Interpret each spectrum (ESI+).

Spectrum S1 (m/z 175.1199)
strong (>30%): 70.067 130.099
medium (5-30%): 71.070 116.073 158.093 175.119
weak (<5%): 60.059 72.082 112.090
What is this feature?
The ion is C6H15N4O2+. This scan alone may not settle the call. Some main peaks are unassigned, so the spectrum may be mixed. Eluted at 0.2 min.

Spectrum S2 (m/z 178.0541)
strong (>30%): 74.025 [C2H4NO2+] 75.033 88.041 [C3H6NO2+ loss of C3H6OS] 137.015
medium (5-30%): 73.013 73.031 74.008 89.047 90.002 [C2H4NOS+ loss of C4H8O2] 91.010 92.018 101.978 120.012 [C3H6NO2S+ loss of C3H6O]
weak (<5%): 70.031 75.011 138.017 139.011
What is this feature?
[M+H]+ of C6H11NO3S; best candidate, uncertain: 2-amino-3-prop-2-enylsulfinylpropanoic acid, C=CC[S+]([O-])CC(N)C(=O)O. Likely class: Carboxylic acids and derivatives. Eluted at 0.3 min.
Structure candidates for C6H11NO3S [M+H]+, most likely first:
2-amino-3-prop-2-enylsulfinylpropanoic acid, C=CC[S+]([O-])CC(N)C(=O)O (61%)
none of these (39%)

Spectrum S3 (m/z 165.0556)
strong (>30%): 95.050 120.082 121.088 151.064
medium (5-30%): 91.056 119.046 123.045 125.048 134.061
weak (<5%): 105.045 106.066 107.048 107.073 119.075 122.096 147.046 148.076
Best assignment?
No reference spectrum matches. Formula: undetermined. Precursor loses C2H2O to 123.045, C2H2O3 to 91.056. Low-mass fragments fit 123.045 C7H7O2+, 95.050 C6H7O+. Eluted at 0.4 min.

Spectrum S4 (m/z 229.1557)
strong (>30%): 111.093 [C6H11N2+]
medium (5-30%): 84.082 [C5H10N+] 110.084 112.095 114.055 [C5H8NO2+] 139.125 140.051 142.087 [C7H12NO2+ loss of C4H9NO] 155.083 [C7H11N2O2+ loss of C4H10O] 158.064 229.159 [C11H21N2O3+ precursor]
Identity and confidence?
[M]+ of C11H21N2O3; best candidate, uncertain: Tmap, CC(C(=O)N1CCCC1C(=O)[O-])[N+](C)(C)C. This scan alone may not settle the call. Eluted at 0.4 min.
Structure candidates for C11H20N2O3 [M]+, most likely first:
Tmap, CC(C(=O)N1CCCC1C(=O)[O-])[N+](C)(C)C (63%)
none of these (37%)

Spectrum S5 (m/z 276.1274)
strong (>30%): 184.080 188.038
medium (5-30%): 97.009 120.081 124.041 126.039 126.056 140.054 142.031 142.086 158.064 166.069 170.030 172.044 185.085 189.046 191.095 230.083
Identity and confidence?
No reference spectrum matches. Tentative formulas, best first: C12H22NO4S+ (score 0.55, explains 74%). The first would be C12H21NO4S as [M+H]+. Assuming C12H22NO4S+: fragment formulas: 188.038 C7H10NO3S+, 184.080 C9H14NOS+, 172.044 C7H10NO2S+, 166.069 C9H12NS+, 158.064 C7H12NOS+, 142.086 C7H12NO2+, 140.054 C7H10NS+, 126.056 C6H8NO2+, 126.039 C6H8NS+, 124.041 C6H6NO2+, 120.081 C8H10N+. Eluted at 0.4 min.

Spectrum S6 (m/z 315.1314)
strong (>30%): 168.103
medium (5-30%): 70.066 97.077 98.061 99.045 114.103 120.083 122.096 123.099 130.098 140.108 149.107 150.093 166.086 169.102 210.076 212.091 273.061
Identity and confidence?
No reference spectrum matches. Tentative formulas, best first: C12H19N4O6+ (score 0.08, explains 78%). Low-mass fragments fit 99.045 C5H7O2+, 98.061 C5H8NO+, 97.077 C5H9N2+, 70.066 C4H8N+. Eluted at 0.6 min.

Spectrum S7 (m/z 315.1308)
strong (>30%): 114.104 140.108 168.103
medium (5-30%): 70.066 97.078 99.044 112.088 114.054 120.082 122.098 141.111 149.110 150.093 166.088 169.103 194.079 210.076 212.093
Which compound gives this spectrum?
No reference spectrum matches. Tentative formulas, best first: C12H19N4O6+ (score 0.15, explains 86%). Low-mass fragments fit 150.093 C9H12NO+, 140.108 C8H14NO+, 122.098 C8H12N+, 120.082 C8H10N+, 97.078 C5H9N2+, 70.066 C4H8N+. Eluted at 0.6 min.

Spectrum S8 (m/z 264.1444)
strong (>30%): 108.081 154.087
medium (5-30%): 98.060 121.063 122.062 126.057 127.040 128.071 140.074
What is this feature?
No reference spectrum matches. Tentative formulas, best first: C11H22NO6+ (score 0.60, explains 72%). Assuming C11H22NO6+: main product ions: 154.087 C8H12NO2+, 128.071 C6H10NO2+, 127.040 C6H7O3+, 122.062 C7H8NO+, 108.081 C7H10N+, 98.060 C5H8NO+. Eluted at 0.7 min.

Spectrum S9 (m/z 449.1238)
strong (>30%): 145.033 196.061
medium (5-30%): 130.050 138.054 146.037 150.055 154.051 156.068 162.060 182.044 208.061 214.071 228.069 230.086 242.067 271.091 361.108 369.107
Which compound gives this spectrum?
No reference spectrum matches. Formula: undetermined. Low-mass fragments fit 130.050 C5H8NO3+. Eluted at 0.9 min.

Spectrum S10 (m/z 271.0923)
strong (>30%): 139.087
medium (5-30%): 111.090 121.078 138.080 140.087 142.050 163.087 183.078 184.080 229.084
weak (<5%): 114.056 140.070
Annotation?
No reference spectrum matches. Tentative formulas, best first: C11H15N2O6+ (score 0.42, explains 76%). Eluted at 1.5 min.

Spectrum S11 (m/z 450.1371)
strong (>30%): 145.033 [C6H9O2S+] 228.070 [C10H14NO3S+]
medium (5-30%): 84.046 [C4H6NO+] 98.062 [C5H8NO+] 131.016 [C5H7O2S+] 137.016 146.036 162.060 [C6H12NO2S+] 186.063 [C7H10N2O4+•] 199.073 [C8H11N2O4+] 213.087 [C9H13N2O4+] 229.073 248.046 [C8H12N2O5S+•] 342.112 [C14H20N3O5S+] 409.098
weak (<5%): 116.034 [C4H6NO3+] 168.056 [C10H6N3+] 347.111 [C14H23N2O4S2+]
What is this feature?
Ion C17H28N3O7S2+, likely [M+H]+ of C17H27N3O7S2; structure open. Likely class: Carboxylic acids and derivatives. Eluted at 2.4 min.
Structure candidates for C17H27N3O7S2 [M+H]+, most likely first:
C=CCSCC(NC(=O)CCC(N)C(=O)NC(C[S+]([O-])CC=C)C(=O)O)C(=O)O (in silico) (17%)
CC=CSCC(NC(=O)C(CS(=O)C=CC)NC(=O)CCC(N)C(=O)O)C(=O)O (7%)
none of these (76%)

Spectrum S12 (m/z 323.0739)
strong (>30%): 73.012 84.046 [C4H6NO+] 104.983 120.012 [C3H6NO2S+] 130.051 [C5H8NO3+] 151.985 [C3H6NO2S2+]
medium (5-30%): 144.066 [C6H10NO3+] 148.027 [C5H10NS2+] 153.067 [C7H9N2O2+] 154.051 [C7H8NO3+] 156.065 173.093 [C7H13N2O3+] 186.022 [C7H8NO3S+] 194.032 [C6H12NO2S2+] 199.072 [C8H11N2O4+] 200.058 232.029 [C8H10NO5S+ loss of C3H9NS] 249.057
Which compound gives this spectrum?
[M+H]+ of C11H18N2O5S2; best candidate, uncertain: gamma-glutamyl-S-allylmercaptocysteine, C=CCSSCC(NC(=O)CCC(N)C(=O)O)C(=O)O. Likely class: Carboxylic acids and derivatives. Eluted at 2.5 min.
Structure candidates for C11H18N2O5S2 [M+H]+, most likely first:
gamma-glutamyl-S-allylmercaptocysteine, C=CCSSCC(NC(=O)CCC(N)C(=O)O)C(=O)O (68%)
none of these (32%)

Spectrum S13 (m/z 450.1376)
strong (>30%): 116.054 [C5H10NS+] 127.022 [C6H7OS+]
medium (5-30%): 84.045 [C4H6NO+] 99.028 [C5H7S+] 117.056 129.066 [C5H9N2O2+] 130.050 [C5H8NO3+] 145.032 [C6H9O2S+] 170.082 [C8H12NO3+] 173.093 [C7H13N2O3+] 182.065 [C9H12NOS+] 214.055 [C9H12NO3S+] 231.080 [C9H15N2O3S+] 263.030 273.090 280.056 360.125 409.097 [C14H23N3O7S2+•]
Identity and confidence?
Tentatively CC=CSCC(NC(=O)CCC(N)C(=O)O)C(=O)NC(CS(=O)C=CC)C(=O)O or a related isomer (C17H27N3O7S2, [M+H]+). Likely class: Carboxylic acids and derivatives. Eluted at 2.6 min.

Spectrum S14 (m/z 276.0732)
strong (>30%): 99.028 [C5H7S+] 114.056 [C5H8NO2+] 126.038 [C6H8NS+] 140.054 [C7H10NS+] 172.043 [C7H10NO2S+]
medium (5-30%): 94.067 [C6H8N+] 100.025 106.066 [C7H8N+] 107.074 [C7H9N+•] 108.081 [C7H10N+] 113.044 [C6H9S+] 114.039 [C5H8NS+] 141.058 142.069 [C7H12NS+] 152.072 [C8H10NO2+] 168.048 [C8H10NOS+] 186.060 [C8H12NO2S+ loss of C3H6OS]
weak (<5%): 68.052
Identity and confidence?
Ion C11H18NO3S2+, likely [M+H]+ of C11H17NO3S2; structure open. Likely class: Carboxylic acids and derivatives. Eluted at 3.2 min.

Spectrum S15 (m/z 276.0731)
strong (>30%): 99.026 [C5H7S+] 107.074 [C7H9N+•] 114.056 [C5H8NO2+] 126.038 [C6H8NS+] 140.054 [C7H10NS+] 172.044 [C7H10NO2S+] 186.059 [C8H12NO2S+ loss of C3H6OS] 189.028 202.052
medium (5-30%): 94.066 [C6H8N+] 100.023 [C4H6NS+] 106.065 [C7H8N+] 108.081 [C7H10N+] 115.022 [C5H7OS+] 127.043 139.063 [C7H9NO2+•] 168.048 [C8H10NOS+] 184.045 [C8H10NO2S+ loss of C3H8OS]
Best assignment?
Ion C11H18NO3S2+, likely [M+H]+ of C11H17NO3S2; structure open. Likely class: Carboxylic acids and derivatives. Eluted at 3.2 min.

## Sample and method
Source given for the study: food metagenome
Instrument: maXis
This injection: food category: food_source_plant; setting: solid material, frozen; material: Garlic_raw; extract: ethanol-water (19:1); method: C18 reverse phase UHPLC, ESI positive, Bruker maXis impact HD
Data set: GFOP - Food - Beverage - Data set 1
MassIVE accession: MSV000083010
